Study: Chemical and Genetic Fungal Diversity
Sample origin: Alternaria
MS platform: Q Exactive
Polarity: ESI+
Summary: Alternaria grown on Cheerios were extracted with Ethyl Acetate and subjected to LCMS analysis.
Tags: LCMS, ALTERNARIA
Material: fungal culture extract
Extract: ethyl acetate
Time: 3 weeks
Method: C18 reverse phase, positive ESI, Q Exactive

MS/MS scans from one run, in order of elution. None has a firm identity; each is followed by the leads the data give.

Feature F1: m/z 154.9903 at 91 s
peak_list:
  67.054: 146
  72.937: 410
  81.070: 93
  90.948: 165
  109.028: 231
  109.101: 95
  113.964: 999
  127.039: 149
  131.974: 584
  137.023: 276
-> Reads as iron adduct ion (FeC4H7N2O+). (p = 0.93)

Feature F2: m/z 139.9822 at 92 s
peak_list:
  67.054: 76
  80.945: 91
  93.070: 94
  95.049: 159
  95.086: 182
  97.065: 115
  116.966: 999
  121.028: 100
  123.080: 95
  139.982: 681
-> Not annotated.

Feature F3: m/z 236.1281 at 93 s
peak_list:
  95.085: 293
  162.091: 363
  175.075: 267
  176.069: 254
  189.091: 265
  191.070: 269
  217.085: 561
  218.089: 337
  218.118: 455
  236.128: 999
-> Best ion formula, uncertain: C13H18NO3+. (p = 0.83).
Assigned peaks: m/z 236.128 C13H18NO3+ (precursor); m/z 218.118 C13H16NO2+ (H2O lost); m/z 191.070 C11H11O3+ (C2H7N lost); m/z 189.091 C12H13O2+ (CH5NO lost); m/z 175.075 C11H11O2+ (C2H7NO lost); m/z 162.091 C10H12NO+ (C3H6O2 lost); m/z 95.085 C7H11+

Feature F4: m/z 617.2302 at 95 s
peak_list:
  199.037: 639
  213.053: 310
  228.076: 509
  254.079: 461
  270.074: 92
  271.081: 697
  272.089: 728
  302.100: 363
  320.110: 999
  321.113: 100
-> Best ion formula, uncertain: C28H38N2NaO12+. (p = 0.64).
Assigned peaks: m/z 320.110 C14H19NNaO6+; m/z 302.100 C14H17NNaO5+; m/z 272.089 C13H15NNaO4+; m/z 271.081 C12H15O7+; m/z 270.074 C13H13NNaO4+; m/z 254.079 C13H13NNaO3+; m/z 228.076 C12H13NaO3+•; m/z 213.053 C11H10NaO3+; m/z 199.037 C10H8NaO3+

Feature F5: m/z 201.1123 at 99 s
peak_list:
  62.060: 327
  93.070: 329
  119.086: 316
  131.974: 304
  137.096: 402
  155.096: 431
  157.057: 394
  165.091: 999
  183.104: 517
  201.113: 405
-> Composition C10H17O4+; not identified further.

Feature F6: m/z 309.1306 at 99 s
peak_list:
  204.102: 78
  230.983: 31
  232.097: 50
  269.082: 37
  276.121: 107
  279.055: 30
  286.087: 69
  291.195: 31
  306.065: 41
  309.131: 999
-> Best ion formula, uncertain: C14H22NaO6+. This ion alone may not settle the call.

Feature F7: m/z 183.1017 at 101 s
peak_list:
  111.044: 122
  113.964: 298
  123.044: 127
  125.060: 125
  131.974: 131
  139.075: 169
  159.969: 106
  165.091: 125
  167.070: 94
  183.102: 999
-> Ion C10H15O3+, likely [M+H]+ of C10H14O3; structure open. (p = 0.80).
Assigned peaks: m/z 183.102 C10H15O3+ (precursor); m/z 167.070 C9H11O3+ (CH4 lost); m/z 165.091 C10H13O2+ (H2O lost); m/z 139.075 C8H11O2+ (C2H4O lost); m/z 125.060 C7H9O2+ (C3H6O lost); m/z 123.044 C7H7O2+ (C3H8O lost); m/z 111.044 C6H7O2+ (C4H8O lost)
Possible structures for C10H14O3 [M+H]+ (probability): Ramulosin, CC1CC2CCCC(O)=C2C(=O)O1, p=0.10; other, p=0.90

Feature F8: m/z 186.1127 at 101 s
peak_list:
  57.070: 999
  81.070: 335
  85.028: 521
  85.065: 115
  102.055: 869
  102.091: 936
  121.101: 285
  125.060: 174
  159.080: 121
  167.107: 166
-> Ion C9H16NO3+, likely [M+H]+ of C9H15NO3; structure open. (p = 0.82).
Assigned peaks: m/z 125.060 C7H9O2+ (C2H7NO lost); m/z 102.091 C5H12NO+ (C4H4O2 lost); m/z 102.055 C4H8NO2+ (C5H8O lost); m/z 85.065 C5H9O+; m/z 85.028 C4H5O2+; m/z 81.070 C6H9+; m/z 57.070 C4H9+
Possible structures for C9H15NO3 [M+H]+ (probability): CC(=O)CC(=O)NC(=O)CC(C)C (in silico), p=0.07; 2-methyl-N-(3-oxobutanoyl)butanamide, CCC(C)C(=O)NC(=O)CC(C)=O, p=0.06; N-(3-oxobutanoyl)pentanamide, CCCCC(=O)NC(=O)CC(C)=O, p=0.04; other, p=0.83

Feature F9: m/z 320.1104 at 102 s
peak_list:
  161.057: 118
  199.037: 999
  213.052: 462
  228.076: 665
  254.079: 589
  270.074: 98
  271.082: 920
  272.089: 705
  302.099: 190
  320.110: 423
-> Ion C14H19NNaO6+, likely [M+Na]+ of C14H19NO6; structure open. (p = 0.81).
Assigned peaks: m/z 320.110 C14H19NNaO6+ (precursor); m/z 302.099 C14H17NNaO5+ (H2O lost); m/z 272.089 C13H15NNaO4+ (CH4O2 lost); m/z 228.076 C12H13NaO3+•; m/z 213.052 C11H10NaO3+; m/z 199.037 C10H8NaO3+; m/z 161.057 C8H10NaO2+

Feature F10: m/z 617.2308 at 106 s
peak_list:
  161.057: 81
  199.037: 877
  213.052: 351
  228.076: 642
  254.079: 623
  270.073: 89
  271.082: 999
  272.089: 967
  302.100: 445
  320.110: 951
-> Best ion formula, uncertain: C28H38N2NaO12+. (p = 0.64).
Assigned peaks: m/z 320.110 C14H19NNaO6+; m/z 302.100 C14H17NNaO5+; m/z 272.089 C13H15NNaO4+; m/z 271.082 C12H15O7+; m/z 270.073 C13H13NNaO4+; m/z 254.079 C13H13NNaO3+; m/z 228.076 C12H13NaO3+•; m/z 213.052 C11H10NaO3+; m/z 199.037 C10H8NaO3+; m/z 161.057 C8H10NaO2+

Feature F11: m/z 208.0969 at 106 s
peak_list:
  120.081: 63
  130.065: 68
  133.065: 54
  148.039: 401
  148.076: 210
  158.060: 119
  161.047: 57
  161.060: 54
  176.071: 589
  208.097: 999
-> Ion C11H14NO3+, likely [M+H]+ of C11H13NO3; structure open. (p = 0.81).
Assigned peaks: m/z 208.097 C11H14NO3+ (precursor); m/z 176.071 C10H10NO2+ (CH4O lost); m/z 161.060 C10H9O2+ (CH5NO lost); m/z 158.060 C10H8NO+ (CH6O2 lost); m/z 148.076 C9H10NO+ (C2H4O2 lost); m/z 148.039 C8H6NO2+ (C3H8O lost); m/z 133.065 C9H9O+ (C2H5NO2 lost); m/z 130.065 C9H8N+ (C2H6O3 lost); m/z 120.081 C8H10N+ (C3H4O3 lost)

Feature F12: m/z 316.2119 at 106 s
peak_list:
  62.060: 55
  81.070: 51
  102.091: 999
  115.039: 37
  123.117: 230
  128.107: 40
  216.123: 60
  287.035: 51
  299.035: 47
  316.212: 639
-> Ion C16H30NO5+, likely [M+H]+ of C16H29NO5; structure open. Likely class: Fatty Acyls. (p = 0.89).
Assigned peaks: m/z 316.212 C16H30NO5+ (precursor); m/z 216.123 C10H18NO4+; m/z 128.107 C7H14NO+; m/z 123.117 C9H15+; m/z 102.091 C5H12NO+; m/z 81.070 C6H9+; m/z 62.060 C2H8NO+
Possible structures for C16H29NO5 [M+H]+ (probability): COC(=O)CCC(=O)OCCN1C(C)(C)CC(O)CC1(C)C, p=0.11; CC1(C)CC(OC(=O)CCCC(=O)O)CC(C)(C)N1CCO (in silico), p=0.03; COC(=O)CCC(=O)OC1CC(C)(C)N(CCO)C(C)(C)C1 (in silico), p=0.03; other, p=0.83

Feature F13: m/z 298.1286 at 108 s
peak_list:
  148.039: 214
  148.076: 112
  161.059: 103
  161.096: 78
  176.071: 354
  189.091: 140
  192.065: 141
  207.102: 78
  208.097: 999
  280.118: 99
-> Tentatively Triticone E, CCC=C1C=CC(=O)C(O)C12C(=O)N(OC)C(C)(O)C2O (C14H19NO6, [M+H]+). (p = 0.53).
Assigned peaks: m/z 280.118 C14H18NO5+ (H2O lost); m/z 208.097 C11H14NO3+ (C3H6O3 lost); m/z 207.102 C12H15O3+ (C2H5NO3 lost); m/z 192.065 C10H10NO3+; m/z 189.091 C12H13O2+; m/z 176.071 C10H10NO2+; m/z 161.096 C11H13O+; m/z 161.059 C10H9O2+; m/z 148.076 C9H10NO+; m/z 148.039 C8H6NO2+
Possible structures for C14H19NO6 [M+H]+ (probability): Triticone E, CCC=C1C=CC(=O)C(O)C12C(=O)N(OC)C(C)(O)C2O, p=0.53; other, p=0.47

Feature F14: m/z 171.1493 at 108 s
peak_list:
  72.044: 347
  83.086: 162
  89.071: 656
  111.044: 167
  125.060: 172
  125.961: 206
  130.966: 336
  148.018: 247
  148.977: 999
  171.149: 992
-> Best ion formula, uncertain: C9H19N2O+.

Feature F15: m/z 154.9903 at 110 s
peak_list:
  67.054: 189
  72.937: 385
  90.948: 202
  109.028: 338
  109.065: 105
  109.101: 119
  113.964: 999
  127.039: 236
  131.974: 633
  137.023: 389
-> Reads as iron adduct ion (FeC4H7N2O+). (p = 0.93)

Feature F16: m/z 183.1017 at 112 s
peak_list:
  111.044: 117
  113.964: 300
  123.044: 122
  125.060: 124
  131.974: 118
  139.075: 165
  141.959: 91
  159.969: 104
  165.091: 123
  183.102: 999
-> Ion C10H15O3+, likely [M+H]+ of C10H14O3; structure open. (p = 0.80).
Assigned peaks: m/z 183.102 C10H15O3+ (precursor); m/z 165.091 C10H13O2+ (H2O lost); m/z 139.075 C8H11O2+ (C2H4O lost); m/z 125.060 C7H9O2+ (C3H6O lost); m/z 123.044 C7H7O2+ (C3H8O lost); m/z 111.044 C6H7O2+ (C4H8O lost)
Possible structures for C10H14O3 [M+H]+ (probability): Ramulosin, CC1CC2CCCC(O)=C2C(=O)O1, p=0.10; other, p=0.90

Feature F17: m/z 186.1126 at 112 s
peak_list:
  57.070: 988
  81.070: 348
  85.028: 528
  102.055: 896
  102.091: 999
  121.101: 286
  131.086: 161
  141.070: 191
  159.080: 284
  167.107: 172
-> Ion C9H16NO3+, likely [M+H]+ of C9H15NO3; structure open. (p = 0.81).
Assigned peaks: m/z 102.091 C5H12NO+ (C4H4O2 lost); m/z 102.055 C4H8NO2+ (C5H8O lost); m/z 85.028 C4H5O2+; m/z 81.070 C6H9+; m/z 57.070 C4H9+
Possible structures for C9H15NO3 [M+H]+ (probability): CC(=O)CC(=O)NC(=O)CC(C)C (in silico), p=0.07; 2-methyl-N-(3-oxobutanoyl)butanamide, CCC(C)C(=O)NC(=O)CC(C)=O, p=0.06; N-(3-oxobutanoyl)pentanamide, CCCCC(=O)NC(=O)CC(C)=O, p=0.04; other, p=0.83

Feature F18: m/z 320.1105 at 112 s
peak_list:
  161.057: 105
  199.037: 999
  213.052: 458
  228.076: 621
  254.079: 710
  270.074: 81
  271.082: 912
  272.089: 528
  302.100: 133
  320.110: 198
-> Ion C14H19NNaO6+, likely [M+Na]+ of C14H19NO6; structure open. (p = 0.81).
Assigned peaks: m/z 320.110 C14H19NNaO6+ (precursor); m/z 302.100 C14H17NNaO5+ (H2O lost); m/z 272.089 C13H15NNaO4+ (CH4O2 lost); m/z 228.076 C12H13NaO3+•; m/z 213.052 C11H10NaO3+; m/z 199.037 C10H8NaO3+; m/z 161.057 C8H10NaO2+

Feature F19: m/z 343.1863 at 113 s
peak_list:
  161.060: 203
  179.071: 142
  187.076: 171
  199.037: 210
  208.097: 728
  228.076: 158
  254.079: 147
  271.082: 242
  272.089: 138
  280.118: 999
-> Ion C16H27N2O6+, likely [M+NH4]+ of C16H23NO6; structure open. (p = 0.77).
Assigned peaks: m/z 280.118 C14H18NO5+ (C2H9NO lost); m/z 254.079 C12H14O6+•; m/z 208.097 C11H14NO3+; m/z 187.076 C12H11O2+; m/z 179.071 C10H11O3+; m/z 161.060 C10H9O2+

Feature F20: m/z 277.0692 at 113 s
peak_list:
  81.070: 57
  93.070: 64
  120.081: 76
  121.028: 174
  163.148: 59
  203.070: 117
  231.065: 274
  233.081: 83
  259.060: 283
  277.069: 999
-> Mass differences fit CO2 to 233.081. Fragments with one fitting formula: 93.070 C7H9+, 81.070 C6H9+.

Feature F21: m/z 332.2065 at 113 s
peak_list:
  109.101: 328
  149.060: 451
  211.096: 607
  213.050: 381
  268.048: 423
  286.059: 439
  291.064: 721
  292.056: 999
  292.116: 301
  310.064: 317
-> Best ion formula, uncertain: C16H30NO6+. This scan alone may not settle the call. Much of the strong signal is not assigned to this ion.

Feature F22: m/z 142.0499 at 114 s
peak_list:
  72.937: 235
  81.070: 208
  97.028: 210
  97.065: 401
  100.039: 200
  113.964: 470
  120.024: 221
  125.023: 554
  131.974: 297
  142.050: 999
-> Composition C6H8NO3+; not identified further. This scan alone may not settle the call.

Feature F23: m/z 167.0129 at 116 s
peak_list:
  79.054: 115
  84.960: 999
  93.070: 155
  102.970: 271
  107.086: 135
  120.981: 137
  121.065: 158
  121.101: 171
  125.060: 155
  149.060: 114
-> Reads as calcium adduct ion (CaC5H7N2O2+). This scan alone may not settle the call. (p = 0.87)

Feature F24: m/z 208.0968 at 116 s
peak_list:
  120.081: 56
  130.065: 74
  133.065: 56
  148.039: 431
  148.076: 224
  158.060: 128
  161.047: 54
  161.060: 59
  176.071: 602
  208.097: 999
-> Ion C11H14NO3+, likely [M+H]+ of C11H13NO3; structure open. (p = 0.81).
Assigned peaks: m/z 208.097 C11H14NO3+ (precursor); m/z 176.071 C10H10NO2+ (CH4O lost); m/z 161.060 C10H9O2+ (CH5NO lost); m/z 158.060 C10H8NO+ (CH6O2 lost); m/z 148.076 C9H10NO+ (C2H4O2 lost); m/z 148.039 C8H6NO2+ (C3H8O lost); m/z 133.065 C9H9O+ (C2H5NO2 lost); m/z 130.065 C9H8N+ (C2H6O3 lost); m/z 120.081 C8H10N+ (C3H4O3 lost)

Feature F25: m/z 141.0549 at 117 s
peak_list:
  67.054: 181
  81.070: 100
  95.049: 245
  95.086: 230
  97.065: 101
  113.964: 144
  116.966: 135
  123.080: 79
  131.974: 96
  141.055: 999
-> Ion C7H9O3+, likely [M+H]+ of C7H8O3; structure open. (p = 0.73).
Assigned peaks: m/z 141.055 C7H9O3+ (precursor); m/z 97.065 C6H9O+ (CO2 lost); m/z 95.049 C6H7O+ (CH2O2 lost); m/z 67.054 C5H7+ (C2H2O3 lost)

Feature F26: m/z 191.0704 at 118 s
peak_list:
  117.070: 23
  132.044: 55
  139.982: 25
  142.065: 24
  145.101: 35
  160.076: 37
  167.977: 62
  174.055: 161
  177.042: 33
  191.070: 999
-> Best ion formula, uncertain: C11H11O3+. This scan alone may not settle the call.

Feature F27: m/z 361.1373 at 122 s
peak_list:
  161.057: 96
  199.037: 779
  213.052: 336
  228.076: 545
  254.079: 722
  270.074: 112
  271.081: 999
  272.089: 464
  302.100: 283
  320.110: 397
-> Best ion formula, uncertain: C16H22N2NaO6+. This ion alone may not settle the call. (p = 0.76).
Assigned peaks: m/z 320.110 C14H19NNaO6+ (C2H3N lost); m/z 302.100 C14H17NNaO5+ (C2H5NO lost); m/z 272.089 C13H15NNaO4+ (C3H7NO2 lost); m/z 271.081 C13H14NNaO4+•; m/z 270.074 C13H13NNaO4+ (C3H9NO2 lost); m/z 254.079 C13H13NNaO3+; m/z 228.076 C12H13NaO3+•; m/z 213.052 C11H10NaO3+; m/z 199.037 C10H8NaO3+; m/z 161.057 C8H10NaO2+

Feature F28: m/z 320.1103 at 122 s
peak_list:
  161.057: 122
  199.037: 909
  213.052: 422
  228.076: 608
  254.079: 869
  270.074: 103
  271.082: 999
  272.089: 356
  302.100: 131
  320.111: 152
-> Ion C14H19NNaO6+, likely [M+Na]+ of C14H19NO6; structure open. (p = 0.81).
Assigned peaks: m/z 320.111 C14H19NNaO6+ (precursor); m/z 302.100 C14H17NNaO5+ (H2O lost); m/z 272.089 C13H15NNaO4+ (CH4O2 lost); m/z 228.076 C12H13NaO3+•; m/z 213.052 C11H10NaO3+; m/z 199.037 C10H8NaO3+; m/z 161.057 C8H10NaO2+

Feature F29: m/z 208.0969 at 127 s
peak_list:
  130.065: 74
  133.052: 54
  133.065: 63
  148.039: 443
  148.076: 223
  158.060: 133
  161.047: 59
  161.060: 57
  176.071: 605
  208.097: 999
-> Ion C11H14NO3+, likely [M+H]+ of C11H13NO3; structure open. (p = 0.81).
Assigned peaks: m/z 208.097 C11H14NO3+ (precursor); m/z 176.071 C10H10NO2+ (CH4O lost); m/z 161.060 C10H9O2+ (CH5NO lost); m/z 158.060 C10H8NO+ (CH6O2 lost); m/z 148.076 C9H10NO+ (C2H4O2 lost); m/z 148.039 C8H6NO2+ (C3H8O lost); m/z 133.065 C9H9O+ (C2H5NO2 lost); m/z 130.065 C9H8N+ (C2H6O3 lost)

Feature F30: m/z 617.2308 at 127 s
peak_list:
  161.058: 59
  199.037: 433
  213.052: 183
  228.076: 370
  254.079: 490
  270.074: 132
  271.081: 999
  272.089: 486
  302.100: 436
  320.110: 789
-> Best ion formula, uncertain: C28H38N2NaO12+. (p = 0.64).
Assigned peaks: m/z 320.110 C14H19NNaO6+; m/z 302.100 C14H17NNaO5+; m/z 272.089 C13H15NNaO4+; m/z 271.081 C12H15O7+; m/z 270.074 C13H13NNaO4+; m/z 254.079 C13H13NNaO3+; m/z 228.076 C12H13NaO3+•; m/z 213.052 C11H10NaO3+; m/z 199.037 C10H8NaO3+; m/z 161.058 C8H10NaO2+

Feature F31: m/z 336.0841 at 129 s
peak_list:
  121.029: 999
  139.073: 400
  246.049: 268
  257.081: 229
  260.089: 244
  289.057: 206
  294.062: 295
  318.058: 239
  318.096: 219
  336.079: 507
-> Candidate ion formulas, none certain: C17H15NNaO5+ (score 0.12, explains 58%).

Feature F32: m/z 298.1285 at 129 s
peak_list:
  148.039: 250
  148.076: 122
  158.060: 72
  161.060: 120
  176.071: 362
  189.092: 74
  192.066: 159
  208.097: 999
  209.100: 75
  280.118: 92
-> Tentatively Triticone E, CCC=C1C=CC(=O)C(O)C12C(=O)N(OC)C(C)(O)C2O (C14H19NO6, [M+H]+). (p = 0.53).
Assigned peaks: m/z 280.118 C14H18NO5+ (H2O lost); m/z 208.097 C11H14NO3+ (C3H6O3 lost); m/z 192.066 C10H10NO3+; m/z 189.092 C12H13O2+; m/z 176.071 C10H10NO2+; m/z 161.060 C10H9O2+; m/z 158.060 C10H8NO+; m/z 148.076 C9H10NO+; m/z 148.039 C8H6NO2+
Possible structures for C14H19NO6 [M+H]+ (probability): Triticone E, CCC=C1C=CC(=O)C(O)C12C(=O)N(OC)C(C)(O)C2O, p=0.53; other, p=0.47

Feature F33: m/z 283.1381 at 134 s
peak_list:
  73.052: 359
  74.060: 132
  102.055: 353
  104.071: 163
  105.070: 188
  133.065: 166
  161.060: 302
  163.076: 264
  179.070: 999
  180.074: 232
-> Fragments with one fitting formula: 105.070 C8H9+, 104.071 C4H10NO2+, 102.055 C4H8NO2+, 74.060 C3H8NO+.

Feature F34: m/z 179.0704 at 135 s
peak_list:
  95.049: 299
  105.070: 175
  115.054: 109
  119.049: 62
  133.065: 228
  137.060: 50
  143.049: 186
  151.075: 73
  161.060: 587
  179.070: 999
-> Composition C10H11O3+; not identified further. This scan alone may not settle the call. (p = 0.97).
Assigned peaks: m/z 179.070 C10H11O3+ (precursor); m/z 161.060 C10H9O2+ (H2O lost); m/z 151.075 C9H11O2+ (CO lost); m/z 143.049 C10H7O+ (2 H2O lost); m/z 137.060 C8H9O2+ (C2H2O lost); m/z 133.065 C9H9O+ (CH2O2 lost); m/z 119.049 C8H7O+ (C2H4O2 lost); m/z 115.054 C9H7+ (CH2O2 + H2O lost); m/z 105.070 C8H9+ (C2H2O3 lost); m/z 95.049 C6H7O+ (C4H4O2 lost)
